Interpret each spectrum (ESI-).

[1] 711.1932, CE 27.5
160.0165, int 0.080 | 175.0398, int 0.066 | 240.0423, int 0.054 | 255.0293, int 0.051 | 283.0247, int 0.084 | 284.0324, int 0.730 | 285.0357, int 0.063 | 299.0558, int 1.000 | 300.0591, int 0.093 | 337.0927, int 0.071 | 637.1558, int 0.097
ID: Likely formula C35H36O16 ([M-H]-, ion C35H35O16-).
Annotated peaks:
  m/z 175.0398 C10H7O3-
  m/z 284.0324 C15H8O6-•
  m/z 299.0558 C16H11O6-
  m/z 337.0927 C16H17O8-
  m/z 637.1558 C32H29O14- loss of C3H6O2

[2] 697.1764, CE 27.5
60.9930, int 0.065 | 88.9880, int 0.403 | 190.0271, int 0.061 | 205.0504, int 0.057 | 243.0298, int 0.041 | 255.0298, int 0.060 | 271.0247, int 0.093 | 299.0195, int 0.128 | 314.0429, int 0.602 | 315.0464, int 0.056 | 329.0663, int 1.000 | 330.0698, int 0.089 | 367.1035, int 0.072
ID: [M-H]- of C34H34O16; a weak lead is tricin 7-O-[sinapoyl]-glucoside, COc1cc(C=CC(=O)OCC2OC(Oc3cc(O)c4c(=O)cc(-c5cc(OC)c(O)c(OC)c5)oc4c3)C(O)C(O)C2O)cc(OC)c1O or something close to it.
Candidates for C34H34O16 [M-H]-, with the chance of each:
  tricin 7-O-[sinapoyl]-glucoside, COc1cc(C=CC(=O)OCC2OC(Oc3cc(O)c4c(=O)cc(-c5cc(OC)c(O)c(OC)c5)oc4c3)C(O)C(O)C2O)cc(OC)c1O, p=58%
  other, p=42%
Annotated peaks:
  m/z 60.9930 CHO3-
  m/z 88.9880 C2HO4-
  m/z 205.0504 C11H9O4-
  m/z 243.0298 C13H7O5-
  m/z 314.0429 C16H10O7-•
  m/z 329.0663 C17H13O7-
  m/z 367.1035 C17H19O9-

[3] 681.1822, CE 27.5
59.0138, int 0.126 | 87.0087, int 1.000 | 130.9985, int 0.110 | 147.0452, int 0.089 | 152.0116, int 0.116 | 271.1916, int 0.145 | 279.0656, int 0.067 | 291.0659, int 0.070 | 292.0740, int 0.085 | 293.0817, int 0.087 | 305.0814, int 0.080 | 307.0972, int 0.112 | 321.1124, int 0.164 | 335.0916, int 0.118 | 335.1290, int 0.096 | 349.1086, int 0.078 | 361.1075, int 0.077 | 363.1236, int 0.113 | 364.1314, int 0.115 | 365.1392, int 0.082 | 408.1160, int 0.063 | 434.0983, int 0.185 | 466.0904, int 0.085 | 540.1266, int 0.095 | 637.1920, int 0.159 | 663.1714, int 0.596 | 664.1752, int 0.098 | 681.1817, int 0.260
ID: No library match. No confident formula. Losses from the precursor: H2O to 663.1714, CO2 to 637.1920. By mass alone: 87.0087 C3H3O3-, 59.0138 C2H3O2-.

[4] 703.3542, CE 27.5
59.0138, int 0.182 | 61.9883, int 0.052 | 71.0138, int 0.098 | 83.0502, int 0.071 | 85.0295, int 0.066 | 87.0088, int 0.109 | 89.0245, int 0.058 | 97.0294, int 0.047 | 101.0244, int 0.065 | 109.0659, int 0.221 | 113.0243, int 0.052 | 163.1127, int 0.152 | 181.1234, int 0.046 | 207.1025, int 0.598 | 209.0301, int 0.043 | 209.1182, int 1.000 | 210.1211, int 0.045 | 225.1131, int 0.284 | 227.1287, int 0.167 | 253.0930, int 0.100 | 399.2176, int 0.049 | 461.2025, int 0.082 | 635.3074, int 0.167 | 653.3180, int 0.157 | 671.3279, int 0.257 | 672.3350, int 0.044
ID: Tentative composition C34H55O15-.
Annotated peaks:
  m/z 59.0138 C2H3O2-
  m/z 71.0138 C3H3O2-
  m/z 83.0502 C5H7O-
  m/z 85.0295 C4H5O2-
  m/z 87.0088 C3H3O3-
  m/z 89.0245 C3H5O3-
  m/z 97.0294 C5H5O2-
  m/z 101.0244 C4H5O3-
  m/z 109.0659 C7H9O-
  m/z 113.0243 C5H5O3-
  m/z 163.1127 C11H15O-
  m/z 181.1234 C11H17O2-
  m/z 207.1025 C12H15O3-
  m/z 209.0301 C6H9O8-
  m/z 209.1182 C12H17O3-
  m/z 225.1131 C12H17O4-
  m/z 227.1287 C12H19O4-
  m/z 253.0930 C9H17O8-
  m/z 461.2025 C21H33O11-
  m/z 635.3074 C33H47O12- loss of CH8O3
  m/z 653.3180 C33H49O13- loss of CH6O2
  m/z 671.3279 C33H51O14- loss of CH4O

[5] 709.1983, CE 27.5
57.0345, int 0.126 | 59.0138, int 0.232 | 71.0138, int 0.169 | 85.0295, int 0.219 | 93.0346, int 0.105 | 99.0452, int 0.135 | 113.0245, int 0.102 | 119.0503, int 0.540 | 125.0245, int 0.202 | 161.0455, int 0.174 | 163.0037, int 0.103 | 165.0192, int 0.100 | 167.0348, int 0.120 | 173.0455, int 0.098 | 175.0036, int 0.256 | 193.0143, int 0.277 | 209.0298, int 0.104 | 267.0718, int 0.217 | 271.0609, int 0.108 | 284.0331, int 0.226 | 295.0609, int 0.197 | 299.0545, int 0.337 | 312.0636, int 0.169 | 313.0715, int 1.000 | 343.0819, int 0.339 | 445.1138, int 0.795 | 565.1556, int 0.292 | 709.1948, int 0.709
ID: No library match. Tentative formulas, best first: C32H37O18- 0.79. The first would be C32H38O18 as [M-H]-. Under C32H37O18-: assigned ions: 565.1556 C26H29O14-, 445.1138 C22H21O10-, 343.0819 C18H15O7-, 313.0715 C17H13O6-, 295.0609 C17H11O5-, 271.0609 C15H11O5-, 267.0718 C9H15O9-, 209.0298 C6H9O8-, 193.0143 C9H5O5-, 173.0455 C7H9O5-, 167.0348 C8H7O4-, 165.0192 C8H5O4-, 161.0455 C6H9O5-, 125.0245 C6H5O3-, 119.0503 C8H7O-, 113.0245 C5H5O3-, 99.0452 C5H7O2-, 93.0346 C6H5O-, 85.0295 C4H5O2-, 71.0138 C3H3O2-, 59.0138 C2H3O2-, 57.0345 C3H5O-.

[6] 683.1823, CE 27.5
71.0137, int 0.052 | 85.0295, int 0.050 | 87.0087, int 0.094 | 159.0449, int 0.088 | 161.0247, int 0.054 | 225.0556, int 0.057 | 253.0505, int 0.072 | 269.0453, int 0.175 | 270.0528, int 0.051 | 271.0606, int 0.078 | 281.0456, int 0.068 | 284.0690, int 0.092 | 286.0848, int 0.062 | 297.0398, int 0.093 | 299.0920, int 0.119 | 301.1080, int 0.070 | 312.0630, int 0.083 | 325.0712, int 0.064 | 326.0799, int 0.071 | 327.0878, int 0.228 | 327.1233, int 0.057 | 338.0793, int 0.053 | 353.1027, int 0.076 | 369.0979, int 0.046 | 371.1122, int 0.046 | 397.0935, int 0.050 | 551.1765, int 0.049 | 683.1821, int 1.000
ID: Tentative composition C30H35O18-.
Annotated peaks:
  m/z 71.0137 C3H3O2-
  m/z 85.0295 C4H5O2-
  m/z 87.0087 C3H3O3-
  m/z 159.0449 C10H7O2-
  m/z 161.0247 C9H5O3-
  m/z 225.0556 C14H9O3-
  m/z 253.0505 C15H9O4-
  m/z 269.0453 C15H9O5-
  m/z 281.0456 C16H9O5-
  m/z 284.0690 C16H12O5-•
  m/z 286.0848 C16H14O5-•
  m/z 299.0920 C17H15O5-
  m/z 301.1080 C17H17O5-
  m/z 325.0712 C18H13O6-
  m/z 326.0799 C18H14O6-•
  m/z 327.0878 C18H15O6-
  m/z 327.1233 C19H19O5-
  m/z 338.0793 C19H14O6-•
  m/z 353.1027 C20H17O6-
  m/z 369.0979 C20H17O7-
  m/z 397.0935 C21H17O8-
  m/z 551.1765 C26H31O13-
  m/z 683.1821 precursor

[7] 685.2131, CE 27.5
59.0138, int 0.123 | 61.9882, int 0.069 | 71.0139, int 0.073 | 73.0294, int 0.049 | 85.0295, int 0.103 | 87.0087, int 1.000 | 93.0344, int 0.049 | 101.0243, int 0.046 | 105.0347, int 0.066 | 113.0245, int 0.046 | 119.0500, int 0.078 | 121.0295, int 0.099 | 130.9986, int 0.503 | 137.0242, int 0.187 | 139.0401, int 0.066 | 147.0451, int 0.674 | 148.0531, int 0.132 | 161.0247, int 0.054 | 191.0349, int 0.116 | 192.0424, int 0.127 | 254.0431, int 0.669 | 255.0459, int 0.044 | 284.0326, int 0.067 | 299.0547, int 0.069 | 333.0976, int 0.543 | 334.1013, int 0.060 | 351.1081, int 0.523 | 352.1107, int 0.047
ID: Tentative composition C34H37O15-.
Annotated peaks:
  m/z 59.0138 C2H3O2-
  m/z 71.0139 C3H3O2-
  m/z 73.0294 C3H5O2-
  m/z 85.0295 C4H5O2-
  m/z 87.0087 C3H3O3-
  m/z 93.0344 C6H5O-
  m/z 101.0243 C4H5O3-
  m/z 105.0347 C7H5O-
  m/z 113.0245 C5H5O3-
  m/z 119.0500 C8H7O-
  m/z 121.0295 C7H5O2-
  m/z 130.9986 C4H3O5-
  m/z 137.0242 C7H5O3-
  m/z 139.0401 C7H7O3-
  m/z 147.0451 C9H7O2-
  m/z 148.0531 C9H8O2-•
  m/z 161.0247 C9H5O3-
  m/z 191.0349 C10H7O4-
  m/z 192.0424 C10H8O4-•
  m/z 254.0431 C11H10O7-•
  m/z 333.0976 C17H17O7-
  m/z 351.1081 C17H19O8-

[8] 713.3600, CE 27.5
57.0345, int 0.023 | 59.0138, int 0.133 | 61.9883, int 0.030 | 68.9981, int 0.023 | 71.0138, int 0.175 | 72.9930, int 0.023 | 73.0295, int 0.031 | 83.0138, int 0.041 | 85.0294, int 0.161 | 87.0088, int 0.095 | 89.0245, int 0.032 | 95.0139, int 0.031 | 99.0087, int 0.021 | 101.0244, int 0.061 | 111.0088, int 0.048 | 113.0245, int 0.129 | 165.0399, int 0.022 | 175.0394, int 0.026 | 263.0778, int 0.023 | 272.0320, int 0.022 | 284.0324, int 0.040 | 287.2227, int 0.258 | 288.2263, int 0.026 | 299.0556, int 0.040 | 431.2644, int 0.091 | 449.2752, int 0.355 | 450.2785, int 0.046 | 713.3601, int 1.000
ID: Tentative composition C32H57O17-.
Annotated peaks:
  m/z 57.0345 C3H5O-
  m/z 59.0138 C2H3O2-
  m/z 68.9981 C3HO2-
  m/z 71.0138 C3H3O2-
  m/z 72.9930 C2HO3-
  m/z 73.0295 C3H5O2-
  m/z 83.0138 C4H3O2-
  m/z 85.0294 C4H5O2-
  m/z 87.0088 C3H3O3-
  m/z 89.0245 C3H5O3-
  m/z 95.0139 C5H3O2-
  m/z 99.0087 C4H3O3-
  m/z 101.0244 C4H5O3-
  m/z 111.0088 C5H3O3-
  m/z 113.0245 C5H5O3-
  m/z 165.0399 C5H9O6-
  m/z 263.0778 C10H15O8-
  m/z 284.0324 C15H8O6-•
  m/z 287.2227 C16H31O4-
  m/z 299.0556 C16H11O6-
  m/z 431.2644 C22H39O8-
  m/z 449.2752 C22H41O9-
  m/z 713.3601 precursor

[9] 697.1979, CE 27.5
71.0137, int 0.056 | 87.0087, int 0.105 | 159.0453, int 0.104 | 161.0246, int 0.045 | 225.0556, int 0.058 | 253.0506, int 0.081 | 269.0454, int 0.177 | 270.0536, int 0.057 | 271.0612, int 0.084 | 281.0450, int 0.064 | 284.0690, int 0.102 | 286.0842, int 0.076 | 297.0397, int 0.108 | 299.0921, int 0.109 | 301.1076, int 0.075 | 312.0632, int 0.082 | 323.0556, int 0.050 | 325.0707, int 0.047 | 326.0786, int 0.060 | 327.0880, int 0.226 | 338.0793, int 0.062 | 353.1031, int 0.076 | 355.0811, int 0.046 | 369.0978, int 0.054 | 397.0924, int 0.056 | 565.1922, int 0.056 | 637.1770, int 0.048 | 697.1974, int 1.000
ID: Tentative composition C31H37O18-.
Annotated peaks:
  m/z 71.0137 C3H3O2-
  m/z 87.0087 C3H3O3-
  m/z 159.0453 C10H7O2-
  m/z 161.0246 C9H5O3-
  m/z 225.0556 C14H9O3-
  m/z 253.0506 C15H9O4-
  m/z 269.0454 C15H9O5-
  m/z 270.0536 C15H10O5-•
  m/z 271.0612 C15H11O5-
  m/z 281.0450 C16H9O5-
  m/z 284.0690 C16H12O5-•
  m/z 286.0842 C16H14O5-•
  m/z 299.0921 C17H15O5-
  m/z 301.1076 C17H17O5-
  m/z 323.0556 C18H11O6-
  m/z 327.0880 C18H15O6-
  m/z 338.0793 C19H14O6-•
  m/z 353.1031 C20H17O6-
  m/z 369.0978 C20H17O7-
  m/z 397.0924 C21H17O8-
  m/z 565.1922 C27H33O13-
  m/z 637.1770 C29H33O16- loss of C2H4O2
  m/z 697.1974 precursor

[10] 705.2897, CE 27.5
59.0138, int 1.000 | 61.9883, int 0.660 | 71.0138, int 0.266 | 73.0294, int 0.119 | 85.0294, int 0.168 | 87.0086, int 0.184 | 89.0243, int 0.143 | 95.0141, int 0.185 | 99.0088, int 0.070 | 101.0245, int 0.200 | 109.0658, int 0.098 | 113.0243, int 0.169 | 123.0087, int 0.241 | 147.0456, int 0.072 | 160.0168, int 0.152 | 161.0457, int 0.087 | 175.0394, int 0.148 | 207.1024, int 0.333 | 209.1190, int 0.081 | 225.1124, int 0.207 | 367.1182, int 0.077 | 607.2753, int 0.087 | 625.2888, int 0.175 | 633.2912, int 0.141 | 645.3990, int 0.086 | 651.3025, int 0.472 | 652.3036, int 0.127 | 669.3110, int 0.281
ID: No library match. No confident formula. By mass alone: 113.0243 C5H5O3-, 109.0658 C7H9O-, 101.0245 C4H5O3-, 99.0088 C4H3O3-, 95.0141 C5H3O2-, 89.0243 C3H5O3-, 87.0086 C3H3O3-, 85.0294 C4H5O2-, 73.0294 C3H5O2-, 71.0138 C3H3O2-, 59.0138 C2H3O2-. Possible markers: 113.0243 (hexuronic acid or hexose fragment).

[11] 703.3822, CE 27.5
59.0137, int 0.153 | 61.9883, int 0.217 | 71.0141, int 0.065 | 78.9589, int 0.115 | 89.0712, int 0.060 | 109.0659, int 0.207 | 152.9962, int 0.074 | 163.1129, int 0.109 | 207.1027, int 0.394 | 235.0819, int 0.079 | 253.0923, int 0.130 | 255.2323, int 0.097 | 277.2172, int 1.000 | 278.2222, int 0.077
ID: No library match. No confident formula. By mass alone: 163.1129 C11H15O-, 109.0659 C7H9O-, 71.0141 C3H3O2-, 59.0137 C2H3O2-.

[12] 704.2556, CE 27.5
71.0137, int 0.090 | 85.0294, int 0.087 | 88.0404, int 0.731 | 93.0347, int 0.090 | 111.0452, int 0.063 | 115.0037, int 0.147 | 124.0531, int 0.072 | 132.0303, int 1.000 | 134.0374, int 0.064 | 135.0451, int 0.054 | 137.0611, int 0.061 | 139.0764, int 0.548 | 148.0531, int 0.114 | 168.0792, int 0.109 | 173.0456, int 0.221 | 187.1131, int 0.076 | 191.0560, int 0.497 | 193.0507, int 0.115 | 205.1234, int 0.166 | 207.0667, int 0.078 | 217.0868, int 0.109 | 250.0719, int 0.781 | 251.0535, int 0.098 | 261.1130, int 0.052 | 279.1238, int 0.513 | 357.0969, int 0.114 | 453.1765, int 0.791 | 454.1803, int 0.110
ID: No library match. Tentative formulas, best first: C34H42NO15- 0.64. The first would be C34H43NO15 as [M-H]-. Under C34H42NO15-: main product ions: 453.1765 C22H29O10-, 279.1238 C15H19O5-, 261.1130 C15H17O4-, 250.0719 C12H12NO5-, 217.0868 C13H13O3-, 207.0667 C11H11O4-, 205.1234 C13H17O2-, 193.0507 C10H9O4-, 191.0560 C7H11O6-, 187.1131 C13H15O-, 173.0456 C7H9O5-, 139.0764 C8H11O2-, 137.0611 C8H9O2-, 135.0451 C8H7O2-, 132.0303 C4H6NO4-, 115.0037 C4H3O4-, 111.0452 C6H7O2-, 93.0347 C6H5O-, 88.0404 C3H6NO2-, 85.0294 C4H5O2-, 71.0137 C3H3O2-.

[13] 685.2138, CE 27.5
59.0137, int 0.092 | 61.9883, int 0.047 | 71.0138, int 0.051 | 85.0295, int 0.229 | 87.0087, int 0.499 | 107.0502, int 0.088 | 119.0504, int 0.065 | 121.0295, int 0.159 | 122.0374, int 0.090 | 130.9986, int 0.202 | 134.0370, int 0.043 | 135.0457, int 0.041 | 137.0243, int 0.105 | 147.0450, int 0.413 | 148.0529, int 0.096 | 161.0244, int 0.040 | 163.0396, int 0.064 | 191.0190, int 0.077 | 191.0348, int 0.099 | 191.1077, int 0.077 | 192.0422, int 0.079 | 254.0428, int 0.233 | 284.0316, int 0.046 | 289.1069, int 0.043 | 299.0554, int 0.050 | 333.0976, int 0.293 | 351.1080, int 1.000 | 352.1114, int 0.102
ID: Tentative composition C34H37O15-.
Annotated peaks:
  m/z 59.0137 C2H3O2-
  m/z 71.0138 C3H3O2-
  m/z 85.0295 C4H5O2-
  m/z 87.0087 C3H3O3-
  m/z 107.0502 C7H7O-
  m/z 119.0504 C8H7O-
  m/z 121.0295 C7H5O2-
  m/z 130.9986 C4H3O5-
  m/z 135.0457 C8H7O2-
  m/z 137.0243 C7H5O3-
  m/z 147.0450 C9H7O2-
  m/z 161.0244 C9H5O3-
  m/z 163.0396 C9H7O3-
  m/z 191.0348 C10H7O4-
  m/z 191.1077 C12H15O2-
  m/z 254.0428 C11H10O7-•
  m/z 333.0976 C17H17O7-
  m/z 351.1080 C17H19O8-

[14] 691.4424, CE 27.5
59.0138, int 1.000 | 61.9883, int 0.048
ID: Tentative composition C39H63O10-.
Annotated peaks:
  m/z 59.0138 C2H3O2-

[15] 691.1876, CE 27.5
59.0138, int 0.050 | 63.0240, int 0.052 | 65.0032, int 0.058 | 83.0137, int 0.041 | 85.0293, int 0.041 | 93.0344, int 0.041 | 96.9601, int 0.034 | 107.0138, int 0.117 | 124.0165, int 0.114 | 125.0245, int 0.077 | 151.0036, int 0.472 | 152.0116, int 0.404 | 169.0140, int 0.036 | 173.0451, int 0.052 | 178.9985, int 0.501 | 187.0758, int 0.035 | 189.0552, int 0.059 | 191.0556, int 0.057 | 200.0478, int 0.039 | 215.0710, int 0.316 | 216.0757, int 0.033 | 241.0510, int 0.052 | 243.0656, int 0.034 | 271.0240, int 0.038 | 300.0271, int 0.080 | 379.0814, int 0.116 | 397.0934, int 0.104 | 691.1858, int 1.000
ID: Likely formula C32H36O17 ([M-H]-, ion C32H35O17-).
Annotated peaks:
  m/z 59.0138 C2H3O2-
  m/z 63.0240 C5H3-
  m/z 65.0032 C4HO-
  m/z 83.0137 C4H3O2-
  m/z 85.0293 C4H5O2-
  m/z 93.0344 C6H5O-
  m/z 124.0165 C6H4O3-•
  m/z 125.0245 C6H5O3-
  m/z 152.0116 C7H4O4-•
  m/z 169.0140 C7H5O5-
  m/z 173.0451 C7H9O5-
  m/z 189.0552 C11H9O3-
  m/z 191.0556 C7H11O6-
  m/z 215.0710 C13H11O3-
  m/z 241.0510 C14H9O4-
  m/z 300.0271 C15H8O7-•
  m/z 397.0934 C21H17O8-
  m/z 691.1858 precursor

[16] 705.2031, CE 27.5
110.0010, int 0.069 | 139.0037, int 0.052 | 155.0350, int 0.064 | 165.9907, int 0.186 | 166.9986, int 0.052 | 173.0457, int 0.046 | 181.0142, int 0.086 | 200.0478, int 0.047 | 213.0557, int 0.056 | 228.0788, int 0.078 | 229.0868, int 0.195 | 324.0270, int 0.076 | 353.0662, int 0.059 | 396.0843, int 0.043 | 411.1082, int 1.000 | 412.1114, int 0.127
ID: Likely formula C33H38O17 ([M-H]-, ion C33H37O17-).
Annotated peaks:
  m/z 155.0350 C7H7O4-
  m/z 173.0457 C7H9O5-
  m/z 181.0142 C8H5O5-
  m/z 213.0557 C13H9O3-
  m/z 229.0868 C14H13O3-
  m/z 353.0662 C19H13O7-
  m/z 411.1082 C22H19O8-

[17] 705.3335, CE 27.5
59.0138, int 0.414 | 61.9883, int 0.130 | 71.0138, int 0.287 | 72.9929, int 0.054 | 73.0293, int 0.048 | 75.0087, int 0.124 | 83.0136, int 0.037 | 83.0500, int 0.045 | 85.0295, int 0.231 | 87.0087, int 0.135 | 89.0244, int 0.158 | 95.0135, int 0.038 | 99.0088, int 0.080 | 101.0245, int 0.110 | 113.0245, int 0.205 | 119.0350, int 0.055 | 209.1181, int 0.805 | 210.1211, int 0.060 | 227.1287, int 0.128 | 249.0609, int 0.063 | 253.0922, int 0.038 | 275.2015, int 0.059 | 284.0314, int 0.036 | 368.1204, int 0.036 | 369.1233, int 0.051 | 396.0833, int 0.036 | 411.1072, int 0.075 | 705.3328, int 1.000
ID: Tentative composition C33H53O16-.
Annotated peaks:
  m/z 59.0138 C2H3O2-
  m/z 71.0138 C3H3O2-
  m/z 72.9929 C2HO3-
  m/z 73.0293 C3H5O2-
  m/z 75.0087 C2H3O3-
  m/z 83.0136 C4H3O2-
  m/z 83.0500 C5H7O-
  m/z 85.0295 C4H5O2-
  m/z 87.0087 C3H3O3-
  m/z 89.0244 C3H5O3-
  m/z 95.0135 C5H3O2-
  m/z 99.0088 C4H3O3-
  m/z 101.0245 C4H5O3-
  m/z 113.0245 C5H5O3-
  m/z 119.0350 C4H7O4-
  m/z 209.1181 C12H17O3-
  m/z 227.1287 C12H19O4-
  m/z 275.2015 C18H27O2-
  m/z 705.3328 precursor

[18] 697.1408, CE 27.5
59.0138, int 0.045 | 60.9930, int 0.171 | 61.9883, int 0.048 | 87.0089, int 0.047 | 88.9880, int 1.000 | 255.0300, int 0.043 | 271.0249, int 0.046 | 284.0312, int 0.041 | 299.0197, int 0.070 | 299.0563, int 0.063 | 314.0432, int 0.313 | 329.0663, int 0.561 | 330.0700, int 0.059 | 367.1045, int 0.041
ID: Tentative composition C33H29O17-. Class: Flavonoids.
Annotated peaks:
  m/z 59.0138 C2H3O2-
  m/z 60.9930 CHO3-
  m/z 87.0089 C3H3O3-
  m/z 88.9880 C2HO4-
  m/z 299.0563 C16H11O6-
  m/z 314.0432 C16H10O7-•
  m/z 329.0663 C17H13O7-
  m/z 367.1045 C17H19O9-

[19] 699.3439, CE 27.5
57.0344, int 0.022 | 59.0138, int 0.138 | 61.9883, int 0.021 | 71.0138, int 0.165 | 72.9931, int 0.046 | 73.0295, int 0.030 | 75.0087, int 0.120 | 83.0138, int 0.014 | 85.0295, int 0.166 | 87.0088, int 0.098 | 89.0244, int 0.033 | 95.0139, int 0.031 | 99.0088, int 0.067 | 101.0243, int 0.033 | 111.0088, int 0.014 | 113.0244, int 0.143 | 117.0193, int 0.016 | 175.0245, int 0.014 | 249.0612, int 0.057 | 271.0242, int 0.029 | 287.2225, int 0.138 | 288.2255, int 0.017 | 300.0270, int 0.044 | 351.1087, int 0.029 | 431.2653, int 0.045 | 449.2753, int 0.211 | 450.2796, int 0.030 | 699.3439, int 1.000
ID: Likely formula C31H56O17 ([M-H]-, ion C31H55O17-).
Annotated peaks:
  m/z 57.0344 C3H5O-
  m/z 59.0138 C2H3O2-
  m/z 71.0138 C3H3O2-
  m/z 72.9931 C2HO3-
  m/z 73.0295 C3H5O2-
  m/z 75.0087 C2H3O3-
  m/z 83.0138 C4H3O2-
  m/z 85.0295 C4H5O2-
  m/z 87.0088 C3H3O3-
  m/z 89.0244 C3H5O3-
  m/z 95.0139 C5H3O2-
  m/z 99.0088 C4H3O3-
  m/z 101.0243 C4H5O3-
  m/z 111.0088 C5H3O3-
  m/z 113.0244 C5H5O3-
  m/z 117.0193 C4H5O4-
  m/z 175.0245 C6H7O6-
  m/z 249.0612 C9H13O8-
  m/z 287.2225 C16H31O4-
  m/z 300.0270 C15H8O7-•
  m/z 351.1087 C17H19O8-
  m/z 431.2653 C22H39O8-
  m/z 449.2753 C22H41O9-
  m/z 699.3439 precursor
